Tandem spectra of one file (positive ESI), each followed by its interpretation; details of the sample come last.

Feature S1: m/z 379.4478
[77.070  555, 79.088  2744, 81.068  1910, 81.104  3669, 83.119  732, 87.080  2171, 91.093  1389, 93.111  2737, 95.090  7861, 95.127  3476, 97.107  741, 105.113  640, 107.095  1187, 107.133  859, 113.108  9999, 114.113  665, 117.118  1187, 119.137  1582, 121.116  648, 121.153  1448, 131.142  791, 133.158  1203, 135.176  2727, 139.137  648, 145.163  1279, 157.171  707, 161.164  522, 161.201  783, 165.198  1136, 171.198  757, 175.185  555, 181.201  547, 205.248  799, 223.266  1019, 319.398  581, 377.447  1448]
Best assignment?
By mass alone: 161.164 C8H21N2O+, 157.171 C9H21N2+, 131.142 C8H19O+, 113.108 C6H13N2+, 105.113 C3H13N4+, 77.070 C2H9N2O+. No confident formula. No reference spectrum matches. RT = 5.7 min

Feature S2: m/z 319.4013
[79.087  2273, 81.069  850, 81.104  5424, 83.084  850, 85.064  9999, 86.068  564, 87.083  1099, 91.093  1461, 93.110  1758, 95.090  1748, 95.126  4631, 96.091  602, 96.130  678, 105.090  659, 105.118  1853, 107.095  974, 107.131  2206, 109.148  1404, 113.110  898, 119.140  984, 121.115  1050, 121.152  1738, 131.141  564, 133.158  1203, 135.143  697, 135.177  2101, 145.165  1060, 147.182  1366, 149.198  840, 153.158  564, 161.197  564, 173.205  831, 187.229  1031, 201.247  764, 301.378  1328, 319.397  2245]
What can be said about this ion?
By mass alone: 105.090 C5H13O2+, 83.084 C6H11+. No confident formula. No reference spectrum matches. RT = 5.7 min

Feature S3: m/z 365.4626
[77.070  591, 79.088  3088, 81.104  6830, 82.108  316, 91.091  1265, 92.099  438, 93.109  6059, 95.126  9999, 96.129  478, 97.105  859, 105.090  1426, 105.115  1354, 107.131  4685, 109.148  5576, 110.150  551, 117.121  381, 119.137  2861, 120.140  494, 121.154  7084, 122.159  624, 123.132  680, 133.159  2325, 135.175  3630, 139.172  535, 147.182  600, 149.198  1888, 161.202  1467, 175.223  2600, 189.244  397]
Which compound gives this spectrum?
By mass alone: 105.090 C5H13O2+, 77.070 C2H9N2O+. No confident formula. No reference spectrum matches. RT = 5.8 min

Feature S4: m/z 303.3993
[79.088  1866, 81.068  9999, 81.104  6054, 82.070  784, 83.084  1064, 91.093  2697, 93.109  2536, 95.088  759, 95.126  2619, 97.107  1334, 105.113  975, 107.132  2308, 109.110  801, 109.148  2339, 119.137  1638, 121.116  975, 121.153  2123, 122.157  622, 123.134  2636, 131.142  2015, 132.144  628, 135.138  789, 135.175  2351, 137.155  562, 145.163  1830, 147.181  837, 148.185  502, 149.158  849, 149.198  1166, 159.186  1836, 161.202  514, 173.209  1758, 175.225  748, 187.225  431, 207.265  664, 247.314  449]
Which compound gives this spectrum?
By mass alone: 83.084 C6H11+. No confident formula. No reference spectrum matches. RT = 5.8 min

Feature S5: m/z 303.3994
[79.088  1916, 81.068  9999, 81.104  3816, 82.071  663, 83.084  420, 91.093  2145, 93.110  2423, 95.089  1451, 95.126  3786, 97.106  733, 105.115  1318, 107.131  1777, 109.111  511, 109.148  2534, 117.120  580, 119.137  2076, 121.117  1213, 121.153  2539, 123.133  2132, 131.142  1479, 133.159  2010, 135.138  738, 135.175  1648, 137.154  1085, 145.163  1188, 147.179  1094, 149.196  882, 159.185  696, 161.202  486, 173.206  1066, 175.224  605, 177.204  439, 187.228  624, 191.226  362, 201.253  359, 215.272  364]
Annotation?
No confident formula. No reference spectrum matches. RT = 5.9 min

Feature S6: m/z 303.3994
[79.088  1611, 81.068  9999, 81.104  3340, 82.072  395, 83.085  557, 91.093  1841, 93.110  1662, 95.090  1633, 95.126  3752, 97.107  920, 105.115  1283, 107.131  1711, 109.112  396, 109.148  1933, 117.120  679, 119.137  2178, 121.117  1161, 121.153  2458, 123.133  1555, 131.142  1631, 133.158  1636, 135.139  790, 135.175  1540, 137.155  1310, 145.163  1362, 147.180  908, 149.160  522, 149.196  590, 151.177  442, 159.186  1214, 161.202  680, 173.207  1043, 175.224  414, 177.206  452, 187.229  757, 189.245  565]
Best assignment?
By mass alone: 83.085 C6H11+. No confident formula. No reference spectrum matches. RT = 5.9 min

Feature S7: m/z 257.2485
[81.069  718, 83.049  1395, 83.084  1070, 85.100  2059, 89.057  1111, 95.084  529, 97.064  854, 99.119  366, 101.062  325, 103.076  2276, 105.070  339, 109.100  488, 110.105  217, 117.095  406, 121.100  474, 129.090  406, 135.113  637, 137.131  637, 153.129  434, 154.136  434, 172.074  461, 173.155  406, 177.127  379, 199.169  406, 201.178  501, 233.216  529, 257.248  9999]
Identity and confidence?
Likely formula C16H32O2 ([M+H]+, ion C16H33O2+). RT = 6.5 min

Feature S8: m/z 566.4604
[89.059  303, 227.200  510 "C14H27O2+", 283.264  362, 311.294  9999 "C20H39O2+", 312.296  1972, 549.433  448 "C30H61O8+ (loss of NH3)"]
What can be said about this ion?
[M+NH4]+ of C30H60O8; probably CCCCCCCCCCCCCCCCCC(=O)OCCOCCOCCOCCOCCOCCO or a near isomer. RT = 6.6 min.
Candidates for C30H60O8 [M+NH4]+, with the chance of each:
CCCCCCCCCCCCCCCCCC(=O)OCCOCCOCCOCCOCCOCCO 0.72
not listed 0.28

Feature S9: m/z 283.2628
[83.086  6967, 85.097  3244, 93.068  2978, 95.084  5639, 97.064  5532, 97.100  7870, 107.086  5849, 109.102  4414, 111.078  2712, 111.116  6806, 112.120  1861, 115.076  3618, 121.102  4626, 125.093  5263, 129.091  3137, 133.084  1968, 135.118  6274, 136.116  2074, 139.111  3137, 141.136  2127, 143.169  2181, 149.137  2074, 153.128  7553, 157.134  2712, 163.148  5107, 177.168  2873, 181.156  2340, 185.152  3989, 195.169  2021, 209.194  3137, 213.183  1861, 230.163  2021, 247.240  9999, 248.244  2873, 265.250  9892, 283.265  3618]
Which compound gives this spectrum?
The ion is C18H35O2+. Much of the strong signal is not assigned to this ion. RT = 6.6 min

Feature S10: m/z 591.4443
[171.138  9613 "C10H19O2+", 172.141  776, 227.200  9999 "C14H27O2+", 228.202  1343]
Identity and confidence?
[M+H]+ of C32H62O9; probably CCCCCCCCCCCC(=O)OCCOCCOCCOCCOCCOCCOC(=O)CCCCCCC or a near isomer. RT = 6.7 min.
Candidates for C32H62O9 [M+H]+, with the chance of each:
CCCCCCCCCCCC(=O)OCCOCCOCCOCCOCCOCCOC(=O)CCCCCCC 0.73
CCCCCCCCCCCC(=O)OCCOCCOCCOCCOCCOCCOC(=O)C(CC)CCCC 0.03
not listed 0.24

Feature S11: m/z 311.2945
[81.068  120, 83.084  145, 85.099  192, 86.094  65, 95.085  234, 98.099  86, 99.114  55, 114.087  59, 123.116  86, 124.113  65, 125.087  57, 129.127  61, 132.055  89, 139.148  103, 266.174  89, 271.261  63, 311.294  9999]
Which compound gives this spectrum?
Likely formula C20H38O2 ([M+H]+, ion C20H39O2+). RT = 6.8 min

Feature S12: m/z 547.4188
[171.137  8915 "C10H19O2+", 172.141  1159, 199.170  715 "C12H23O2+", 227.200  9999 "C14H27O2+", 228.204  1333]
Which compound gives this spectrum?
Tentatively CCCCCCCCCCCC(=O)OCCOCCOCCOCCOCCOC(=O)CCCCCCC or a related isomer (C30H58O8, [M+H]+). RT = 6.8 min.
Candidates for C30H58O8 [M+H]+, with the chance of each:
CCCCCCCCCCCC(=O)OCCOCCOCCOCCOCCOC(=O)CCCCCCC 0.70
CCCCCCCCCCCC(=O)OCCOCCOCCOCCOCCOC(=O)C(CC)CCCC 0.08
not listed 0.22

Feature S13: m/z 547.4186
[171.138  8564 "C10H19O2+", 172.140  820, 227.201  9999 "C14H27O2+", 228.204  1332]
What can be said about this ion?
Tentatively CCCCCCCCCCCC(=O)OCCOCCOCCOCCOCCOC(=O)CCCCCCC or a related isomer (C30H58O8, [M+H]+). Likely class: Glycerolipids. RT = 6.8 min.
Candidates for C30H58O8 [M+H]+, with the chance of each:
CCCCCCCCCCCC(=O)OCCOCCOCCOCCOCCOC(=O)CCCCCCC 0.70
CCCCCCCCCCCC(=O)OCCOCCOCCOCCOCCOC(=O)C(CC)CCCC 0.08
not listed 0.22

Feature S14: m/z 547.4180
[171.138  9857 "C10H19O2+", 172.141  918, 227.201  9999 "C14H27O2+", 228.204  1272]
What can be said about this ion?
Tentatively CCCCCCCCCCCC(=O)OCCOCCOCCOCCOCCOC(=O)CCCCCCC or a related isomer (C30H58O8, [M+H]+). RT = 6.9 min.
Candidates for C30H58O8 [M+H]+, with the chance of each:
CCCCCCCCCCCC(=O)OCCOCCOCCOCCOCCOC(=O)CCCCCCC 0.70
CCCCCCCCCCCC(=O)OCCOCCOCCOCCOCCOC(=O)C(CC)CCCC 0.08
not listed 0.22

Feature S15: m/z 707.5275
[171.138  529 "C10H19O2+", 199.169  9999 "C12H23O2+", 200.172  1258, 227.200  9882 "C14H27O2+", 228.203  1439, 255.231  579 "C16H31O2+", 339.325  404 "C22H43O2+"]
Identity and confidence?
[M+H]+ of C38H74O11; probably CCCCCCCCCCCC(=O)OCCOCCOCCOCCOCCOCCOCCOCCOC(=O)CCCCCCCCC or a near isomer. RT = 6.9 min.
Candidates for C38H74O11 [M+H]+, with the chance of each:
CCCCCCCCCCCC(=O)OCCOCCOCCOCCOCCOCCOCCOCCOC(=O)CCCCCCCCC 0.75
not listed 0.25

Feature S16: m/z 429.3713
[81.069  352, 109.100  486 "C8H13+", 122.073  310, 137.093  525, 165.090  9999 "C10H13O2+", 166.095  1062, 205.121  450 "C13H17O2+", 283.263  4787 "C18H35O2+ (loss of C11H14)", 411.366  322, 429.372  364 "precursor"]
Identity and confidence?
Likely formula C29H48O2 ([M+H]+, ion C29H49O2+). RT = 7.0 min.
Candidates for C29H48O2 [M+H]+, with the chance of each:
Cc1c(C)c2c(c(C)c1O)CCC(C)(C=CCC(C)CCCC(C)CCCC(C)C)O2 0.19
Cc1c(C)c2c(c(C)c1O)CCC(C)(CCCC(C)CCCC(C)CCC1CC1C)O2 0.05
C=C(C)C(CCC(C)CCCC(C)C)CCC1(C)CCc2c(C)c(O)c(C)c(C)c2O1 0.04
CCCCCCCCCCCCCC=CCC1(C)CCc2c(C)c(O)c(C)c(C)c2O1 0.03
not listed 0.69

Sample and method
Species: Homo sapiens
Acquired on: maXis
Study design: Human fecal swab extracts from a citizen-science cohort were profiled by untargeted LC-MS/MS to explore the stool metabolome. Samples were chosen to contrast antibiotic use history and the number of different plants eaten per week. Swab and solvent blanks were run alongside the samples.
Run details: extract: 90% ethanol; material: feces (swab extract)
Data set: AMG 500 09202016
Keywords: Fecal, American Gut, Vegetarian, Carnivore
